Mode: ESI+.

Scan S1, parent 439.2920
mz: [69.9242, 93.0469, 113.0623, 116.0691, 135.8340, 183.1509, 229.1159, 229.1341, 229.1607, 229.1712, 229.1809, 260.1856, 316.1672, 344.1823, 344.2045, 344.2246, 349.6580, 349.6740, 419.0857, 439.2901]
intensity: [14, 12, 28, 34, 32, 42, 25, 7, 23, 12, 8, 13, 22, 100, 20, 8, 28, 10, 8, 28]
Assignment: Tentative composition C22H39N4O5+. This scan alone may not settle the call. Some main peaks are unassigned, so the spectrum may be mixed. It comes off at 5.4 min.

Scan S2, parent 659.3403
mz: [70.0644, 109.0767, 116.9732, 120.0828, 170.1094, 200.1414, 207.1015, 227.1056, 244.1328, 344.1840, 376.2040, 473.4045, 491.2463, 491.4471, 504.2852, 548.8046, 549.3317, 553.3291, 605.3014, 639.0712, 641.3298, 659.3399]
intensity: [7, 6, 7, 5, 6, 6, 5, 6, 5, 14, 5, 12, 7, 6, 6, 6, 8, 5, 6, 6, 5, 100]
annotation: ["C4H8N+", "C6H9N2+", null, null, "C13H14+•", null, "C12H15O3+", "C15H15O2+", "C15H18NO2+", null, null, null, "C19H35N6O9+", null, "C30H38N3O4+", null, null, null, "C29H43N5O9+•", null, "C32H45N6O8+ (H2O lost)", "C32H47N6O9+ (precursor)"]
Assignment: Tentative composition C32H47N6O9+. The call may need more than this one scan. It comes off at 5.4 min.
Chance of each structure for C32H46N6O9 [M+H]+: CC(N)C(=O)N1CCCC1C(=O)NC(Cc1ccccc1)C(=O)N1CCCC1C(=O)NC(CCC(=O)O)C(=O)NC(C(=O)O)C(C)C (in silico), p=0.14; not listed, p=0.86

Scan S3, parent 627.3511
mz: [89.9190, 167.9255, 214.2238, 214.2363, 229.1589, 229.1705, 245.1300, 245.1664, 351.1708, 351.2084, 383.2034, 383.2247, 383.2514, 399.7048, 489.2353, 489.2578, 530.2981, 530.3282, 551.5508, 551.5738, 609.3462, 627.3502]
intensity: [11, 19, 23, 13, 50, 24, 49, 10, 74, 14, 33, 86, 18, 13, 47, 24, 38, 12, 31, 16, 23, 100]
annotation: [null, null, null, null, "C16H21O+", "C15H21N2+", null, null, "C21H23N2O3+", "C22H27N2O2+", "C16H27N6O5+", "C13H31N6O7+", null, null, null, "C26H37N2O7+", "C27H40N5O6+ (C5H7NO lost)", null, null, null, null, "C32H47N6O7+ (precursor)"]
Assignment: Ion C32H47N6O7+, likely [M+H]+ of C32H46N6O7; structure open. It comes off at 5.6 min.
Chance of each structure for C32H46N6O7 [M+H]+: Isoleucine, L-prolyl-phenylalanyl-prolylglycyl-prolyl-, CCC(C)C(NC(=O)C1CCCN1C(=O)CNC(=O)C1CCCN1C(=O)C(Cc1ccccc1)NC(=O)C1CCCN1)C(=O)O, p=0.38; not listed, p=0.62

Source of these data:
Sample origin: Bacillus subtilis
MS platform: 6545 Q-TOF LC/MS
Preparation in this study: Culture extracts analysed by LC-MS/MS on an Agilent 6545 Q-TOF.
Strain: NCIB 3610
Project: Bacillus subtilis 3610 TTC induction preliminary results v1
